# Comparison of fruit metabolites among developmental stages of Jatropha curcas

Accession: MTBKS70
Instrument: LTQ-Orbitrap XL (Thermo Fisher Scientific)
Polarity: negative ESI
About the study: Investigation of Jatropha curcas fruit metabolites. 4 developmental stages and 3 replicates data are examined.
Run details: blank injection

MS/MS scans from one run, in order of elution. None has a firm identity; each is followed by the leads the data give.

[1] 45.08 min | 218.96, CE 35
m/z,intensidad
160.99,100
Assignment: Tentative composition C8H5Cl2O3-.

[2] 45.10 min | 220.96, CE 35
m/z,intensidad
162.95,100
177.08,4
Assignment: The ion is C8H5Cl2O3-. What was isolated is the M+2 isotope of that ion.

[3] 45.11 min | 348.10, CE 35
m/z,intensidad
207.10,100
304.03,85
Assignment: Tentatively Ampicillin, CC1(C)SC2C(NC(=O)C(N)c3ccccc3)C(=O)N2C1C(=O)O or a related isomer (C16H19N3O4S, [M-H]-). A better scan would help confirm this. (p = 0.56).
Ranked candidates for C16H19N3O4S [M-H]-: Ampicillin, CC1(C)SC2C(NC(=O)C(N)c3ccccc3)C(=O)N2C1C(=O)O, p=0.56; CC1(C)SC2CN(NC(=O)Cc3ccccc3)C(=O)N2C1C(=O)O, p=0.06; Penicillin T, CC1(C)SC2C(NC(=O)Cc3ccc(N)cc3)C(=O)N2C1C(=O)O, p=0.06; cephradine, CC1=C(C(=O)O)N2C(=O)C(NC(=O)C(N)C3=CCC=CC3)C2SC1, p=0.04; other, p=0.28

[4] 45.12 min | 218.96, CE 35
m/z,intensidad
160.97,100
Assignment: Tentative composition C8H5Cl2O3-.

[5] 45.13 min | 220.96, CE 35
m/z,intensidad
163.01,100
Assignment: Tentative composition C8H5Cl2O3-. What was isolated is the M+2 isotope of that ion.

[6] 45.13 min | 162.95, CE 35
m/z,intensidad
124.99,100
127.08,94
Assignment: Tentative composition C6H3Cl2O-. What was isolated is the M+2 isotope of that ion.

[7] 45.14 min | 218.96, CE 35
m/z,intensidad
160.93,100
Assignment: Tentative composition C8H5Cl2O3-. A better scan would help confirm this.

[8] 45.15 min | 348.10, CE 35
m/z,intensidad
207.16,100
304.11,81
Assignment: Tentative composition C16H18N3O4S-. A better scan would help confirm this.

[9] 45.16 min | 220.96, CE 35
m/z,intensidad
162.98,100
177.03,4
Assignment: Tentative composition C8H5Cl2O3-. What was isolated is the M+2 isotope of that ion.

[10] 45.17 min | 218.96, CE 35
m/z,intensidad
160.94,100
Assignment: Tentative composition C8H5Cl2O3-.

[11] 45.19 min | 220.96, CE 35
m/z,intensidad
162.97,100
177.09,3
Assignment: Tentative composition C8H5Cl2O3-. What was isolated is the M+2 isotope of that ion.

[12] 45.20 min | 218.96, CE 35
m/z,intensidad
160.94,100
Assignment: The ion is C8H5Cl2O3-. A better scan would help confirm this.

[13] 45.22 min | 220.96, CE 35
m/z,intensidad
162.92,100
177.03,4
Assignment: Tentative composition C8H5Cl2O3-. What was isolated is the M+2 isotope of that ion.

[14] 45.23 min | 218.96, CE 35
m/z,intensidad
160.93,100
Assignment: Tentative composition C8H5Cl2O3-. A better scan would help confirm this.

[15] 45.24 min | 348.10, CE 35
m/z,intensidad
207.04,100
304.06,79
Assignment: Tentatively Ampicillin, CC1(C)SC2C(NC(=O)C(N)c3ccccc3)C(=O)N2C1C(=O)O or a related isomer (C16H19N3O4S, [M-H]-). A better scan would help confirm this. (p = 0.56).
Ranked candidates for C16H19N3O4S [M-H]-: Ampicillin, CC1(C)SC2C(NC(=O)C(N)c3ccccc3)C(=O)N2C1C(=O)O, p=0.56; CC1(C)SC2CN(NC(=O)Cc3ccccc3)C(=O)N2C1C(=O)O, p=0.06; Penicillin T, CC1(C)SC2C(NC(=O)Cc3ccc(N)cc3)C(=O)N2C1C(=O)O, p=0.06; cephradine, CC1=C(C(=O)O)N2C(=O)C(NC(=O)C(N)C3=CCC=CC3)C2SC1, p=0.04; other, p=0.28

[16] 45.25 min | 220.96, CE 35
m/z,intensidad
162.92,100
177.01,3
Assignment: Tentative composition C8H5Cl2O3-. What was isolated is the M+2 isotope of that ion.

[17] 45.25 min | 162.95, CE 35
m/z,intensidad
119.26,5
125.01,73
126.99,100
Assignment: Tentative composition C6H3Cl2O-. What was isolated is the M+2 isotope of that ion.

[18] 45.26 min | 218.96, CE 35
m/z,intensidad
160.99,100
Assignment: The ion is C8H5Cl2O3-. A better scan would help confirm this.

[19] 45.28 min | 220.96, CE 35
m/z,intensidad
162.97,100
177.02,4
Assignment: The ion is C8H5Cl2O3-. What was isolated is the M+2 isotope of that ion.

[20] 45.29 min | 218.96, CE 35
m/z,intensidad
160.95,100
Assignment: [M-H]- of C8H6Cl2O3; best candidate, uncertain: 2,4-Dichlorophenoxyacetic acid, O=C(O)COc1ccc(Cl)cc1Cl.

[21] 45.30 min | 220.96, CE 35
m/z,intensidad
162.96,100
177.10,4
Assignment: The ion is C8H5Cl2O3-. What was isolated is the M+2 isotope of that ion.

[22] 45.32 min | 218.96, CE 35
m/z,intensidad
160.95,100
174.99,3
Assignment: The ion is C8H5Cl2O3-. A better scan would help confirm this.

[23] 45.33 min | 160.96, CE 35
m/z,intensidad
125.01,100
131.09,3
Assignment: Tentative composition C6H3Cl2O-. May be an in-source fragment.

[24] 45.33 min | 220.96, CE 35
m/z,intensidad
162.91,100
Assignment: The ion is C8H5Cl2O3-. What was isolated is the M+2 isotope of that ion.

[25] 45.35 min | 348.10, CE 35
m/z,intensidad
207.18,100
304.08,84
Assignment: Tentative composition C16H18N3O4S-. A better scan would help confirm this.

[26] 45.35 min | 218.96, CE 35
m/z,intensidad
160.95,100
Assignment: Tentative composition C8H5Cl2O3-. A better scan would help confirm this.

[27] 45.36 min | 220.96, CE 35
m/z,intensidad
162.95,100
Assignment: The ion is C8H5Cl2O3-. What was isolated is the M+2 isotope of that ion.

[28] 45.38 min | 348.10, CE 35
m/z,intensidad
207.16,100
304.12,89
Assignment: Tentative composition C16H18N3O4S-. A better scan would help confirm this.

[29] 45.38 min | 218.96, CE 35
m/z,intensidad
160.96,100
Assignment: Tentatively 2,4-Dichlorophenoxyacetic acid, O=C(O)COc1ccc(Cl)cc1Cl or a related isomer (C8H6Cl2O3, [M-H]-). Likely class: Benzene and substituted derivatives. (p = 0.66).
Ranked candidates for C8H6Cl2O3 [M-H]-: 2,4-Dichlorophenoxyacetic acid, O=C(O)COc1ccc(Cl)cc1Cl, p=0.33; 3,4-dichlorophenoxyacetic acid, O=C(O)COc1ccc(Cl)c(Cl)c1, p=0.04; other, p=0.63

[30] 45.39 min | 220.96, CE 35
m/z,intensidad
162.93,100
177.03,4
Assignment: The ion is C8H5Cl2O3-. What was isolated is the M+2 isotope of that ion.

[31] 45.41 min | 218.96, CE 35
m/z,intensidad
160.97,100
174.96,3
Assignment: The ion is C8H5Cl2O3-. A better scan would help confirm this.

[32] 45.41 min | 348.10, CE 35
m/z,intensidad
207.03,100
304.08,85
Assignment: Tentatively Ampicillin, CC1(C)SC2C(NC(=O)C(N)c3ccccc3)C(=O)N2C1C(=O)O or a related isomer (C16H19N3O4S, [M-H]-). A better scan would help confirm this. (p = 0.56).
Ranked candidates for C16H19N3O4S [M-H]-: Ampicillin, CC1(C)SC2C(NC(=O)C(N)c3ccccc3)C(=O)N2C1C(=O)O, p=0.56; CC1(C)SC2CN(NC(=O)Cc3ccccc3)C(=O)N2C1C(=O)O, p=0.06; Penicillin T, CC1(C)SC2C(NC(=O)Cc3ccc(N)cc3)C(=O)N2C1C(=O)O, p=0.06; cephradine, CC1=C(C(=O)O)N2C(=O)C(NC(=O)C(N)C3=CCC=CC3)C2SC1, p=0.04; other, p=0.28

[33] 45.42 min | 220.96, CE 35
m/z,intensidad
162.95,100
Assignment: The ion is C8H5Cl2O3-. What was isolated is the M+2 isotope of that ion.

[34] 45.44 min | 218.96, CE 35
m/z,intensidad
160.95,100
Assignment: Tentative composition C8H5Cl2O3-.
